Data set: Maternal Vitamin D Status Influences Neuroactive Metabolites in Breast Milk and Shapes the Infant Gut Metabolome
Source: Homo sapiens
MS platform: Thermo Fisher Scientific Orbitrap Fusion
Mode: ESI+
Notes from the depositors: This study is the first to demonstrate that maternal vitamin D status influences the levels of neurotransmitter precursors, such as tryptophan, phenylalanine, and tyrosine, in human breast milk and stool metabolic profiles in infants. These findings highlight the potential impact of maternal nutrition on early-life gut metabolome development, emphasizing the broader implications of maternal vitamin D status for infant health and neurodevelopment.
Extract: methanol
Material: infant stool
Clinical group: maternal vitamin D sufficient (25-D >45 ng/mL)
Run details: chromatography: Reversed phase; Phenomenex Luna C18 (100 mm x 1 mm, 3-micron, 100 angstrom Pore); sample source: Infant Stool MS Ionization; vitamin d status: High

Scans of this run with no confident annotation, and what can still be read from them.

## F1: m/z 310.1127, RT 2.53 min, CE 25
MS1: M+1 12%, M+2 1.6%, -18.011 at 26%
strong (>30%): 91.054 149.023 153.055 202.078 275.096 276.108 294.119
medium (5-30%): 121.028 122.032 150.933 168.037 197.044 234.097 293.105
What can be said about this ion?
Ion formula C11H20NO9+; adduct and structure open. A better scan would help confirm this.

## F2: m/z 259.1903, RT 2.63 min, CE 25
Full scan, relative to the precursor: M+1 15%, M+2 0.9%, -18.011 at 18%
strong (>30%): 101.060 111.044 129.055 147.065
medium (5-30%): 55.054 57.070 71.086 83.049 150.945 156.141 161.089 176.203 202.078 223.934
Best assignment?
Likely Mono(2-ethylhexyl) adipate, CCCCC(CC)COC(=O)CCCCC(=O)O or a close isomer (C14H26O4, [M+H]+). Class: Fatty Acyls. Estimated probability 0.81.
Candidates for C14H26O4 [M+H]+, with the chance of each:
- 0.20 Mono(2-ethylhexyl) adipate, CCCCC(CC)COC(=O)CCCCC(=O)O
- 0.04 Diisobutyl adipate, CC(C)COC(=O)CCCCC(=O)OCC(C)C
- 0.76 not listed
Annotated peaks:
- 55.054 C4H7+
- 57.070 C4H9+
- 71.086 C5H11+
- 83.049 C5H7O+
- 101.060 C5H9O2+
- 111.044 C6H7O2+
- 129.055 C6H9O3+
- 147.065 C6H11O4+

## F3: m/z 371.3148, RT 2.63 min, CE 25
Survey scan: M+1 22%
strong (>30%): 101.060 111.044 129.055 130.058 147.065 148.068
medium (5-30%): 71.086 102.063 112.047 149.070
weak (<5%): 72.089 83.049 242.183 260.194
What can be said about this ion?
Tentatively Di(2-ethylhexyl) adipate, CCCCC(CC)COC(=O)CCCCC(=O)OCC(CC)CCCC (C22H42O4, [M+H]+). Estimated probability 0.69.
Candidates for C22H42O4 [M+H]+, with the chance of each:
- 0.69 Di(2-ethylhexyl) adipate, CCCCC(CC)COC(=O)CCCCC(=O)OCC(CC)CCCC
- 0.31 not listed
Annotated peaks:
- 71.086 C5H11+
- 101.060 C5H9O2+
- 111.044 C6H7O2+
- 129.055 C6H9O3+
- 147.065 C6H11O4+

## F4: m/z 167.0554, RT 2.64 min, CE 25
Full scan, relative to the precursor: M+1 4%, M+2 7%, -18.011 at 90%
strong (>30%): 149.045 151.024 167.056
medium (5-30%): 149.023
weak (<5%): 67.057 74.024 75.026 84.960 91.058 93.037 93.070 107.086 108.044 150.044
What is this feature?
Reads as siloxane background ion. Estimated probability 0.95.

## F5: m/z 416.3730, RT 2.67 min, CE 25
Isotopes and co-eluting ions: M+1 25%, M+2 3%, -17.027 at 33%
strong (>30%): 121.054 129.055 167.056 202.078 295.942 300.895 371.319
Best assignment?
Likely formula C24H46O4 ([M+NH4]+, ion C24H50NO4+).

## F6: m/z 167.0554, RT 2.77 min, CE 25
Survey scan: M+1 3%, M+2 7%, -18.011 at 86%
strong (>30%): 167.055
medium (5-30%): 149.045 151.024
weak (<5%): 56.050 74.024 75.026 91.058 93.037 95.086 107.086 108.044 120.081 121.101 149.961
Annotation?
Reads as siloxane background ion. Estimated probability 0.95.

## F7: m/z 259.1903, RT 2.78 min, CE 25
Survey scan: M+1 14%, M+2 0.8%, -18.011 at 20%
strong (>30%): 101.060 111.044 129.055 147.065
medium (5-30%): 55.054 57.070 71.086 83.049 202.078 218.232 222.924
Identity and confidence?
Likely Mono(2-ethylhexyl) adipate, CCCCC(CC)COC(=O)CCCCC(=O)O or a close isomer (C14H26O4, [M+H]+). Class: Fatty Acyls. Estimated probability 0.83.
Candidates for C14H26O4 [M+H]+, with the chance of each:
- 0.20 Mono(2-ethylhexyl) adipate, CCCCC(CC)COC(=O)CCCCC(=O)O
- 0.04 Diisobutyl adipate, CC(C)COC(=O)CCCCC(=O)OCC(C)C
- 0.76 not listed
Annotated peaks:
- 55.054 C4H7+
- 57.070 C4H9+
- 71.086 C5H11+
- 83.049 C5H7O+
- 101.060 C5H9O2+
- 111.044 C6H7O2+
- 129.055 C6H9O3+
- 147.065 C6H11O4+

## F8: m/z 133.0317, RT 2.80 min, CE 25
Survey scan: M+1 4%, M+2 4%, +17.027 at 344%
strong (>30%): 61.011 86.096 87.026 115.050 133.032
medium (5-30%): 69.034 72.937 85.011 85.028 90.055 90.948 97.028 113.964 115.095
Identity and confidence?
Precursor loses CH2O2 to 87.026. Fragments with one fitting formula: 85.028 C4H5O2+, 69.034 C4H5O+. No confident formula. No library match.

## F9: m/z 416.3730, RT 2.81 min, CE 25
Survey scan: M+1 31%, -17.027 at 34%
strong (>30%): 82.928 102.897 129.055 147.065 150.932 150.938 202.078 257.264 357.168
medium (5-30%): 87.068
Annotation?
Tentative composition C24H50NO4+. A better scan would help confirm this. Some main peaks are unassigned, so the spectrum may be mixed.

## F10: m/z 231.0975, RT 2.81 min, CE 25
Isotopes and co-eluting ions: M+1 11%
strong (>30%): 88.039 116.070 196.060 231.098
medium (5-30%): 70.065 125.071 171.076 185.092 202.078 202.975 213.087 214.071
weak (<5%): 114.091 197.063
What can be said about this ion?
Likely Aspartyl-proline, NC(CC(=O)O)C(=O)N1CCCC1C(=O)O or a close isomer (C9H14N2O5, [M+H]+). Estimated probability 0.71.
Candidates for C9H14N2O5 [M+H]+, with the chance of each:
- 0.71 Aspartyl-proline, NC(CC(=O)O)C(=O)N1CCCC1C(=O)O
- 0.29 not listed
Annotated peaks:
- 70.065 C4H8N+
- 88.039 C3H6NO2+
- 116.070 C5H10NO2+
- 125.071 C6H9N2O+
- 171.076 C7H11N2O3+
- 185.092 C8H13N2O3+
- 196.060 C9H10NO4+
- 213.087 C9H13N2O4+
- 214.071 C9H12NO5+
- 231.098 C9H15N2O5+ (precursor)

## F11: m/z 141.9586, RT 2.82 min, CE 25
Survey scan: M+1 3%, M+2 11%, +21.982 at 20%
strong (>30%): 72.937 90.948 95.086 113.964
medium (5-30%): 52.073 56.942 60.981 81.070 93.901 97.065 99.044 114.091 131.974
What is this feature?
Precursor loses CO to 113.964. No confident formula. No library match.

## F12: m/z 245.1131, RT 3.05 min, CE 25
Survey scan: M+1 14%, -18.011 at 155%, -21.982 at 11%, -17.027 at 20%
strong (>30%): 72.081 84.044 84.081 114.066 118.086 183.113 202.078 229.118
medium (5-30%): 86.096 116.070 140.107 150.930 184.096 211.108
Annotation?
Tentative composition C10H17N2O5+. Estimated probability 0.76.
Annotated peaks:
- 72.081 C4H10N+
- 84.044 C4H6NO+
- 84.081 C5H10N+
- 86.096 C5H12N+
- 116.070 C5H10NO2+
- 118.086 C5H12NO2+
- 140.107 C8H14NO+
- 183.113 C9H15N2O2+
- 184.096 C9H14NO3+

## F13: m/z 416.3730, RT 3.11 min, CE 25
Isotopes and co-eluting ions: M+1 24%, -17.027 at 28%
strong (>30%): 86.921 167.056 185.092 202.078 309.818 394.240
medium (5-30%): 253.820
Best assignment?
Tentative composition C24H50NO4+. Some main peaks are unassigned, so the spectrum may be mixed.

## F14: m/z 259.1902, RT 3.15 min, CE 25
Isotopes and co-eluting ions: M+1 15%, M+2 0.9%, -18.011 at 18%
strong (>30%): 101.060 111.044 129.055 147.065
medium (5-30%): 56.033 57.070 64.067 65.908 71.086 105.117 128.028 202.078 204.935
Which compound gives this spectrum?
Likely Mono(2-ethylhexyl) adipate, CCCCC(CC)COC(=O)CCCCC(=O)O or a close isomer (C14H26O4, [M+H]+). Class: Fatty Acyls. Estimated probability 0.81.
Candidates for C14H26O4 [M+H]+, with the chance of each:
- 0.20 Mono(2-ethylhexyl) adipate, CCCCC(CC)COC(=O)CCCCC(=O)O
- 0.04 Diisobutyl adipate, CC(C)COC(=O)CCCCC(=O)OCC(C)C
- 0.76 not listed
Annotated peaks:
- 57.070 C4H9+
- 71.086 C5H11+
- 101.060 C5H9O2+
- 111.044 C6H7O2+
- 129.055 C6H9O3+
- 147.065 C6H11O4+

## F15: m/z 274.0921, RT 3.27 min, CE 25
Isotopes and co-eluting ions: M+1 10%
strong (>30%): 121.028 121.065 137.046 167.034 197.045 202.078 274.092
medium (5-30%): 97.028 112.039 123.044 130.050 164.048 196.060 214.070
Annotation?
Ion formula C11H16NO7+; adduct and structure open. Estimated probability 0.92.
Candidates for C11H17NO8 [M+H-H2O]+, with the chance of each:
- 0.31 5-N-Acetyl-2-deoxy-2,3-didehydro-neuraminic acid, CC(=O)NC1C(O)C=C(C(=O)O)OC1C(O)C(O)CO
- 0.69 not listed
Annotated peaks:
- 97.028 C5H5O2+
- 112.039 C5H6NO2+
- 121.028 C7H5O2+
- 121.065 C8H9O+
- 123.044 C7H7O2+
- 130.050 C5H8NO3+
- 167.034 C8H7O4+
- 196.060 C9H10NO4+
- 197.045 C9H9O5+
- 214.070 C9H12NO5+
- 274.092 C11H16NO7+ (precursor)

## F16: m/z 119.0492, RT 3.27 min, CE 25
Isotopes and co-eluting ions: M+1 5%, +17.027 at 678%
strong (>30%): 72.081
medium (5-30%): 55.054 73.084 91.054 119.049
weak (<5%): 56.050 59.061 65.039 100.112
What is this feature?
Tentative composition C8H7O+. Possibly formed in the source. Some main peaks are unassigned, so the spectrum may be mixed.

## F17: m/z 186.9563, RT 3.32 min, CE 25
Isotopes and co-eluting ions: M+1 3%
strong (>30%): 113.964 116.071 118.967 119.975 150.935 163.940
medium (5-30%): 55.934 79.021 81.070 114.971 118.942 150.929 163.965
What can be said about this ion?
Reads as inorganic or metal-containing ion. Estimated probability 0.80.

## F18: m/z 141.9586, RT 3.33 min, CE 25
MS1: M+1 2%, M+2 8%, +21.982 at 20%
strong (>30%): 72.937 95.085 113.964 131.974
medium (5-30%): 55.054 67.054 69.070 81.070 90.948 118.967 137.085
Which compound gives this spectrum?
Reads as inorganic or metal-containing ion. Estimated probability 0.80.

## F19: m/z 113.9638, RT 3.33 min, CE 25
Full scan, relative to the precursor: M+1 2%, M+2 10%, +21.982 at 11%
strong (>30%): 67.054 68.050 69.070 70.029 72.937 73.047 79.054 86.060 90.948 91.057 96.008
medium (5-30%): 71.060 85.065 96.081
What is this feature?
Likely iron adduct ion: FeC2H4NO+. Estimated probability 0.90.

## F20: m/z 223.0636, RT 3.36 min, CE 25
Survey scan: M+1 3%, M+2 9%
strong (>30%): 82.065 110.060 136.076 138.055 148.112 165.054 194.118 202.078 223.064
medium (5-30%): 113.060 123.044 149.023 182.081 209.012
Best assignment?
Fragments with one fitting formula: 136.076 C8H10NO+, 113.060 C6H9O2+, 110.060 C6H8NO+, 82.065 C5H8N+. No confident formula. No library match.

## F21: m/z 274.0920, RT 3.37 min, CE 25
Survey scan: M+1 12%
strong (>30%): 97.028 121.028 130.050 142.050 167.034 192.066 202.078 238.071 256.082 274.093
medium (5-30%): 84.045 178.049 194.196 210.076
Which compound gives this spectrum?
Likely formula C11H19NO9 ([M+H-2H2O]+, ion C11H16NO7+). A better scan would help confirm this. Estimated probability 0.87.
Candidates, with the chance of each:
- 0.30 N-acetylneuraminate, CC(=O)NC1C(O)CC(O)(C(=O)O)OC1C(O)C(O)CO as [M+H-2H2O]+
- 0.19 5-N-Acetyl-2-deoxy-2,3-didehydro-neuraminic acid, CC(=O)NC1C(O)C=C(C(=O)O)OC1C(O)C(O)CO as [M+H-H2O]+
- 0.04 N-acetyl-2,7-anhydro-alpha-neuraminic acid, CC(=O)NC1C(O)CC2(C(=O)O)OC(C(O)CO)C1O2 as [M+H-H2O]+
- 0.03 CC(=O)NC1C2CC(O)(OC1C(O)C(O)CO)C(=O)O2 as [M+H-H2O]+
- 0.44 not listed
Annotated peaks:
- 84.045 C4H6NO+
- 97.028 C5H5O2+
- 121.028 C7H5O2+
- 130.050 C5H8NO3+
- 142.050 C6H8NO3+
- 167.034 C8H7O4+
- 178.049 C9H8NO3+
- 192.066 C10H10NO3+
- 210.076 C10H12NO4+
- 238.071 C11H12NO5+
- 256.082 C11H14NO6+
- 274.093 C11H16NO7+ (precursor)

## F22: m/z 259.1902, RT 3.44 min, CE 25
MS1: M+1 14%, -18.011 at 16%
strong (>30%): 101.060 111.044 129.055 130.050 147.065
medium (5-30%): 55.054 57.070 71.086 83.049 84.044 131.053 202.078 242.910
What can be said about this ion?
Likely Mono(2-ethylhexyl) adipate, CCCCC(CC)COC(=O)CCCCC(=O)O or a close isomer (C14H26O4, [M+H]+). Class: Fatty Acyls. Estimated probability 0.80.
Candidates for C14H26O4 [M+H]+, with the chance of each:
- 0.20 Mono(2-ethylhexyl) adipate, CCCCC(CC)COC(=O)CCCCC(=O)O
- 0.04 Diisobutyl adipate, CC(C)COC(=O)CCCCC(=O)OCC(C)C
- 0.76 not listed
Annotated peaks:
- 55.054 C4H7+
- 57.070 C4H9+
- 71.086 C5H11+
- 83.049 C5H7O+
- 101.060 C5H9O2+
- 111.044 C6H7O2+
- 129.055 C6H9O3+
- 147.065 C6H11O4+

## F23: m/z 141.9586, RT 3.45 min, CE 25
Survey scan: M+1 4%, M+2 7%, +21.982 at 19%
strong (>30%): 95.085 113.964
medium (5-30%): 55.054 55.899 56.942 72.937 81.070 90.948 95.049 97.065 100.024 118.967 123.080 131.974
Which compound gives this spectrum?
Reads as inorganic or metal-containing ion. Estimated probability 0.80.

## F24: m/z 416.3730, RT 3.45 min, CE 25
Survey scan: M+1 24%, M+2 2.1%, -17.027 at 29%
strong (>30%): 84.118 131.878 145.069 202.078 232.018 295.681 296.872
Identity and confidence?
Tentative composition C24H50NO4+. Some main peaks are unassigned, so the spectrum may be mixed.

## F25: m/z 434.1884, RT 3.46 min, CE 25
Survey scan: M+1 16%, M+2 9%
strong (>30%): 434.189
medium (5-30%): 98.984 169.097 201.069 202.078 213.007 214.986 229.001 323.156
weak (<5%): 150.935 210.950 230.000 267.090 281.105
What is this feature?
Fragments with one fitting formula: 169.097 C8H13N2O2+. No confident formula. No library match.

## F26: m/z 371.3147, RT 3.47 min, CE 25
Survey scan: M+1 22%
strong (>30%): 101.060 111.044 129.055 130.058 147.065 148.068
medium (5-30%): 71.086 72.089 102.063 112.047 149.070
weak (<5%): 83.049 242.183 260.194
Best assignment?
Tentatively Di(2-ethylhexyl) adipate, CCCCC(CC)COC(=O)CCCCC(=O)OCC(CC)CCCC (C22H42O4, [M+H]+). Class: Fatty Acyls. Estimated probability 0.69.
Candidates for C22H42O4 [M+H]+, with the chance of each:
- 0.69 Di(2-ethylhexyl) adipate, CCCCC(CC)COC(=O)CCCCC(=O)OCC(CC)CCCC
- 0.31 not listed
Annotated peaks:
- 71.086 C5H11+
- 101.060 C5H9O2+
- 111.044 C6H7O2+
- 129.055 C6H9O3+
- 147.065 C6H11O4+

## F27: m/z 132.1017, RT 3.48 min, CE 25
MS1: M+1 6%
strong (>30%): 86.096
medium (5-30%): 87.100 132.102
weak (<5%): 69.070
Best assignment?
[M+H]+ of C6H13NO2; a weak lead is Leucine, CC(C)CC(N)C(=O)O or something close to it. Estimated probability 0.56.
Candidates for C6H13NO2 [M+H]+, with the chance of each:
- 0.56 Leucine, CC(C)CC(N)C(=O)O
- 0.08 Isoleucine, CCC(C)C(N)C(=O)O
- 0.36 not listed
Annotated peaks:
- 86.096 C5H12N+
- 132.102 C6H14NO2+ (precursor)

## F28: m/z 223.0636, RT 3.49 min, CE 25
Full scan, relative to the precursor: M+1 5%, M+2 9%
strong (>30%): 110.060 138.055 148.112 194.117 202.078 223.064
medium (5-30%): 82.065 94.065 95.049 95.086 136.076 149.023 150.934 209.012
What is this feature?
Fragments with one fitting formula: 136.076 C8H10NO+, 110.060 C6H8NO+, 95.086 C7H11+, 95.049 C6H7O+, 94.065 C6H8N+, 82.065 C5H8N+. No confident formula. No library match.

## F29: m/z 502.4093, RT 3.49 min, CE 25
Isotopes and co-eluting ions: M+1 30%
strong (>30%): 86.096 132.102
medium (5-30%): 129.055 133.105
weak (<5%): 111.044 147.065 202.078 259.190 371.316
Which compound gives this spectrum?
Candidate ion formulas, none certain: C28H56NO6+ (score 0.87, explains 70%). Under C28H56NO6+: fragments: 147.065 C6H11O4+, 129.055 C6H9O3+. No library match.
